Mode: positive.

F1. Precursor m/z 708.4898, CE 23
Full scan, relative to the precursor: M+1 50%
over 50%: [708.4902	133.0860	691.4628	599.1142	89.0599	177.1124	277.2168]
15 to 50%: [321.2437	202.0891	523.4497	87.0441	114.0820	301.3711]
C36H70NO12+; most likely C36H66O12 as [M+NH4]+. No structure assigned. Retention 3.1 min.
Candidates for C36H66O12 [M+NH4]+, with the chance of each: Octoxynol-11, CC(C)(C)CC(C)(C)c1ccc(OCCOCCOCCOCCOCCOCCOCCOCCOCCOCCOCCO)cc1 (43%) | CCCCCCCCc1ccc(OCCOCCOCCOCCOCCOCCOCCOCCOCCOCCOCCO)cc1 (29%) | something else (28%)
Annotated peaks: 87.0441 = C4H7O2+ | 89.0599 = C4H9O2+ | 133.0860 = C6H13O3+ | 177.1124 = C8H17O4+ | 277.2168 = C18H29O2+ | 691.4628 = C36H67O12+ (loss of NH3) | 708.4902 = C36H70NO12+ precursor

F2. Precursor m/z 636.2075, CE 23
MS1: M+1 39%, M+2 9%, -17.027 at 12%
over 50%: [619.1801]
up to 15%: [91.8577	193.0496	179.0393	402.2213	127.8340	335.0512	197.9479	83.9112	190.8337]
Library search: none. No formula scored well. Mass differences fit NH3 to 619.1801. Retention 3.0 min.

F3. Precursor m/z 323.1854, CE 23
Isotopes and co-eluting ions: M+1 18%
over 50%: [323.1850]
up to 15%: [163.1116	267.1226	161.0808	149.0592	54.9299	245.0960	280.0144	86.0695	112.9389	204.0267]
Ion formula probably C18H27O5+. Retention 3.0 min.
Annotated peaks: 149.0592 = C9H9O2+ | 161.0808 = C7H13O4+ | 163.1116 = C11H15O+ | 267.1226 = C14H19O5+ (loss of C4H8) | 323.1850 = C18H27O5+ precursor

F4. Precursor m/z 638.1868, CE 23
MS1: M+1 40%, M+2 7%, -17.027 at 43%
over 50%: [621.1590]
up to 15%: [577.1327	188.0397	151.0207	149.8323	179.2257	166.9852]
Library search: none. Tentative formulas, best first: C32H32NO13+ (score 0.79, explains 74%). If right, neutral C32H28O13, [M+NH4]+. If C32H32NO13+: assigned ions: 621.1590 C32H29O13+, 577.1327 C30H25O12+. Mass differences fit NH3 to 621.1590. Retention 2.8 min.

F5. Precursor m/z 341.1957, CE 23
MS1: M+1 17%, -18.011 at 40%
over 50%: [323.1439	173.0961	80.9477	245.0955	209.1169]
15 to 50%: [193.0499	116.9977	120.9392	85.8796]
Ion formula probably C18H29O6+. Another ion of the same compound would help confirm this. Retention 2.9 min.

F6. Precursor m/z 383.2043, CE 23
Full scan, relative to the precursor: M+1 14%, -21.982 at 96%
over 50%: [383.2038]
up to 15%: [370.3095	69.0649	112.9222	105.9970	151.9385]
Ion formula probably C18H32NaO7+. A better scan would help confirm this. Retention 3.0 min.

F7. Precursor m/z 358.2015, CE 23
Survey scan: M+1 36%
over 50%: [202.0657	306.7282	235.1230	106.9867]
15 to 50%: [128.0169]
Ion formula probably C21H28NO4+. A better scan would help confirm this. Retention 3.0 min.

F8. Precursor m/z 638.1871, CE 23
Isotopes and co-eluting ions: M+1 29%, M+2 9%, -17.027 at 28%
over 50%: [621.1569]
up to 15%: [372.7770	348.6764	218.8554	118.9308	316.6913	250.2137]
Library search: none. No formula scored well. Retention 3.0 min.

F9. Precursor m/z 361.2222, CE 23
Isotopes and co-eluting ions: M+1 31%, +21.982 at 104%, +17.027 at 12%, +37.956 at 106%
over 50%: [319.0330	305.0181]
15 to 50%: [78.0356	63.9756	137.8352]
Ion formula probably C18H33O7+. A better scan would help confirm this. Much of the strong signal is not assigned to this ion. Retention 3.0 min.

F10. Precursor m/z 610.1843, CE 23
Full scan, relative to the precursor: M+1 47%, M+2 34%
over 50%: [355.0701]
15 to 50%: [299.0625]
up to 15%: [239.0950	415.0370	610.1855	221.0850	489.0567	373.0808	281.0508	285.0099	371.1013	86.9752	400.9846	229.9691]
Reads as siloxane background ion. Retention 2.9 min.

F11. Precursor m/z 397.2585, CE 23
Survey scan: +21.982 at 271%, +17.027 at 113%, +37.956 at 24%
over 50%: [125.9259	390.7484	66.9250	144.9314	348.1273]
Ion formula probably C22H37O6+. A better scan would help confirm this. Much of the strong signal is not assigned to this ion. Retention 2.9 min.

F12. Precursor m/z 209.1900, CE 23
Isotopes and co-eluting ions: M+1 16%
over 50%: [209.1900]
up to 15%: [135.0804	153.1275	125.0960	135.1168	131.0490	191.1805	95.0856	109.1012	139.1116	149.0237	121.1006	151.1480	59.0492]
Ion formula C14H25O+; adduct and structure open. Retention 3.0 min.

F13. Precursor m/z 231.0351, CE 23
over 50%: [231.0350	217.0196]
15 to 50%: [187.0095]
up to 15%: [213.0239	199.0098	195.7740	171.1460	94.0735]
Reads as metal adduct ion. Retention 2.8 min.

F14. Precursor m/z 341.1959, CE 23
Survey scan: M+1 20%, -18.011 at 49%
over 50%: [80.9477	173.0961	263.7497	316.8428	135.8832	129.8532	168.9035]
Ion formula probably C18H29O6+. Another ion of the same compound would help confirm this. Retention 3.1 min.

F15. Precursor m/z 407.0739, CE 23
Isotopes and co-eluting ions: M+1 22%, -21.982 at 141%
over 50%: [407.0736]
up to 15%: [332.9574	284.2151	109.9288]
Ion formula probably C20H16NaO8+. A better scan would help confirm this. Retention 3.0 min.

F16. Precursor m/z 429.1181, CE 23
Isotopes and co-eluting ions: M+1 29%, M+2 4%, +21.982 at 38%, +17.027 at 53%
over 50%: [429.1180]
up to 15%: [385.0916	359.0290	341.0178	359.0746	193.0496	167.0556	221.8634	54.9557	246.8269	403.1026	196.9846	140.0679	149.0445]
Reads as siloxane background ion. Retention 3.0 min.

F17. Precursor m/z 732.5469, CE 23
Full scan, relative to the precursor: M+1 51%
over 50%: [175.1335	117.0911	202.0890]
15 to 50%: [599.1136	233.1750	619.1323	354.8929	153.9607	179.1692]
Ion formula probably C36H78NO13+. Retention 2.9 min.
Candidates for C36H74O13 [M+NH4]+, with the chance of each: PPG (12), CC(O)COC(C)COC(C)COC(C)COC(C)COC(C)COC(C)COC(C)COC(C)COC(C)COC(C)COC(C)CO (49%) | something else (51%)
Annotated peaks: 117.0911 = C6H13O2+ | 175.1335 = C9H19O3+ | 233.1750 = C12H25O4+

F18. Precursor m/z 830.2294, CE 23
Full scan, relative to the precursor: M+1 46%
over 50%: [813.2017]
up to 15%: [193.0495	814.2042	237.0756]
[M+NH4]+ of C42H36O17; best candidate, uncertain: O=C1OCCOCCOC(=O)c2ccc(cc2)C(=O)OCCOC(=O)c2ccc(cc2)C(=O)OCCOC(=O)c2ccc(cc2)C(=O)OCCOC(=O)c2ccc1cc2. Retention 3.1 min.
Candidates for C42H36O17 [M+NH4]+, with the chance of each: O=C1OCCOCCOC(=O)c2ccc(cc2)C(=O)OCCOC(=O)c2ccc(cc2)C(=O)OCCOC(=O)c2ccc(cc2)C(=O)OCCOC(=O)c2ccc1cc2 (54%) | something else (46%)
Annotated peaks: 193.0495 = C10H9O4+ | 813.2017 = C42H37O17+ (loss of NH3)

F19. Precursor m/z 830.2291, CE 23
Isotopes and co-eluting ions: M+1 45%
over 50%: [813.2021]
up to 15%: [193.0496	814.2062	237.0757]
[M+NH4]+ of C42H36O17; best candidate, uncertain: O=C1OCCOCCOC(=O)c2ccc(cc2)C(=O)OCCOC(=O)c2ccc(cc2)C(=O)OCCOC(=O)c2ccc(cc2)C(=O)OCCOC(=O)c2ccc1cc2. Retention 2.9 min.
Candidates for C42H36O17 [M+NH4]+, with the chance of each: O=C1OCCOCCOC(=O)c2ccc(cc2)C(=O)OCCOC(=O)c2ccc(cc2)C(=O)OCCOC(=O)c2ccc(cc2)C(=O)OCCOC(=O)c2ccc1cc2 (54%) | something else (46%)
Annotated peaks: 193.0496 = C10H9O4+ | 813.2021 = C42H37O17+ (loss of NH3)

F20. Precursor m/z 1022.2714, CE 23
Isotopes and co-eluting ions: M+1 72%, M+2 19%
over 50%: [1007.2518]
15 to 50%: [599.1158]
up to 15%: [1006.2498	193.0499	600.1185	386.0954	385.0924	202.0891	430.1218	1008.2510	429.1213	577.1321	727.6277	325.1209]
Ion formula probably C52H48NO21+. Another ion of the same compound would help confirm this. Retention 2.8 min.

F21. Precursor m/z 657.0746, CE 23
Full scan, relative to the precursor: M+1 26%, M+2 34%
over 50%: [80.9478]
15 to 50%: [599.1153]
Reads as inorganic or metal-containing ion. Retention 2.9 min.

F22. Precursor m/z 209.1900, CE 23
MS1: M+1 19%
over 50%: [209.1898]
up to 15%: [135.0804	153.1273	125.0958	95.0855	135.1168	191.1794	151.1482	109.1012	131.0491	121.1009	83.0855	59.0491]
Ion formula C14H25O+; adduct and structure open. Retention 2.8 min.
Candidates, with the chance of each: 2,4,7,9-Tetramethyl-5-decyne-4,7-diol, CC(C)CC(C)(O)C#CC(C)(O)CC(C)C as [M+H-H2O]+ (30%) | 1,3a,7,7,7a-pentamethyl-3,4,5,6-tetrahydro-1H-inden-2-one, CC1C(=O)CC2(C)CCCC(C)(C)C12C as [M+H]+ (6%) | 2-hexyl-4,4-dimethylcyclohex-2-en-1-one, CCCCCCC1=CC(C)(C)CCC1=O as [M+H]+ (3%) | 3-hexyl-5,5-dimethylcyclohex-2-en-1-one, CCCCCCC1=CC(=O)CC(C)(C)C1 as [M+H]+ (3%) | something else (58%)
Annotated peaks: 59.0491 = C3H7O+ | 83.0855 = C6H11+ | 95.0855 = C7H11+ | 109.1012 = C8H13+ | 121.1009 = C9H13+ (loss of C5H12O) | 125.0958 = C8H13O+ (loss of C6H12) | 135.1168 = C10H15+ (loss of C4H10O) | 151.1482 = C11H19+ (loss of C3H6O) | 153.1273 = C10H17O+ (loss of C4H8) | 191.1794 = C14H23+ (loss of H2O) | 209.1898 = C14H25O+ precursor

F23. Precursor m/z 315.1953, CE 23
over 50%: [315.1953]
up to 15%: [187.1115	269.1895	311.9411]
Likely CC(C)c1ccc2c(c1)C(=O)CC1C(C)(C(=O)O)CCCC21C or a close isomer (C20H26O3, [M+H]+). Retention 2.9 min.
Candidates for C20H26O3 [M+H]+, with the chance of each: CC(C)c1ccc2c(c1)C(=O)CC1C(C)(C(=O)O)CCCC21C (22%) | CCc1c(C)ccc2c1C(=O)CC1C(C)(C(=O)O)CCCC21C (5%) | something else (73%)
Annotated peaks: 187.1115 = C13H15O+ | 269.1895 = C19H25O+ (loss of CH2O2) | 315.1953 = C20H27O3+ precursor

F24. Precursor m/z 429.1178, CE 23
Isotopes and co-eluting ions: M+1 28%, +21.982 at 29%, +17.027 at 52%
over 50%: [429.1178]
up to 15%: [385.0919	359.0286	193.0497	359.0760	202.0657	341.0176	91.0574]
Reads as siloxane background ion. Retention 2.9 min.

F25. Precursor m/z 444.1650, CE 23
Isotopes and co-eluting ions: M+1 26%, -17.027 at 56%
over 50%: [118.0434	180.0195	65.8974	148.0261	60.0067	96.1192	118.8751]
Ion formula probably C23H26NO8+. Another ion of the same compound would help confirm this. Retention 2.9 min.

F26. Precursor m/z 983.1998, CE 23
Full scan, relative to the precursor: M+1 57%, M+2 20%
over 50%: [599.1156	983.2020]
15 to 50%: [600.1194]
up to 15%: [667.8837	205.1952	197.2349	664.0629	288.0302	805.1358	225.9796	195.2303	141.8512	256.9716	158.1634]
Ion formula C50H40NaO20+; adduct and structure open. Another ion of the same compound would help confirm this. Retention 2.9 min.

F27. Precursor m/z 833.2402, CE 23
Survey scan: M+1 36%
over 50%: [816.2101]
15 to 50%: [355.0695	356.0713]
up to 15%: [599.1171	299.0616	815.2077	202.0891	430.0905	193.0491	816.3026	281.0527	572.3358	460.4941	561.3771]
Reads as siloxane background ion. A better scan would help confirm this. Retention 3.0 min.

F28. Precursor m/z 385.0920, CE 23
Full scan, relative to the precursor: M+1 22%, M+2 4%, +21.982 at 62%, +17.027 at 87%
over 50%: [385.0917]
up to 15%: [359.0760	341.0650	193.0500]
[M+H]+ of C20H16O8; best candidate, uncertain: O=C1OCCOC(=O)c2ccc(cc2)C(=O)OCCOC(=O)c2ccc1cc2. Retention 2.9 min.
Candidates for C20H16O8 [M+H]+, with the chance of each: O=C1OCCOC(=O)c2ccc(cc2)C(=O)OCCOC(=O)c2ccc1cc2 (63%) | O=C1OCCOC(=O)c2cccc(c2)C(=O)OCCOC(=O)c2cccc1c2 (5%) | something else (32%)
Annotated peaks: 193.0500 = C10H9O4+ | 341.0650 = C18H13O7+ (loss of C2H4O) | 359.0760 = C18H15O8+ (loss of C2H2) | 385.0917 = C20H17O8+ precursor

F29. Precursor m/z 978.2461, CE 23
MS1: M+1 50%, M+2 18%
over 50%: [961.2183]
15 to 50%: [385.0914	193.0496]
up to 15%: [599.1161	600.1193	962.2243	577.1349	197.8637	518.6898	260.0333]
[M+NH4]+ of C50H40O20, probably O=C1OCCOC(=O)c2ccc(cc2)C(=O)OCCOC(=O)c2ccc(cc2)C(=O)OCCOC(=O)c2ccc(cc2)C(=O)OCCOC(=O)c2ccc(cc2)C(=O)OCCOC(=O)c2ccc1cc2. Retention 3.0 min.
Candidates for C50H40O20 [M+NH4]+, with the chance of each: O=C1OCCOC(=O)c2ccc(cc2)C(=O)OCCOC(=O)c2ccc(cc2)C(=O)OCCOC(=O)c2ccc(cc2)C(=O)OCCOC(=O)c2ccc(cc2)C(=O)OCCOC(=O)c2ccc1cc2 (79%) | something else (21%)
Annotated peaks: 193.0496 = C10H9O4+ | 385.0914 = C20H17O8+ | 961.2183 = C50H41O20+ (loss of NH3)

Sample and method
Source: Homo sapiens
Instrument: Thermo Orbitrap Exploris 240
Preparation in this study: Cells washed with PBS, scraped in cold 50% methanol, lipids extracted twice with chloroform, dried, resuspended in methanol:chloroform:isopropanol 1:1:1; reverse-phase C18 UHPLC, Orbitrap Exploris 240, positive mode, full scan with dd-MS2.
Time: 24 hours post infection
Material: cultured fibroblast cells
Treatment: mock infection
Strain: HFF-hTERT fibroblasts
Run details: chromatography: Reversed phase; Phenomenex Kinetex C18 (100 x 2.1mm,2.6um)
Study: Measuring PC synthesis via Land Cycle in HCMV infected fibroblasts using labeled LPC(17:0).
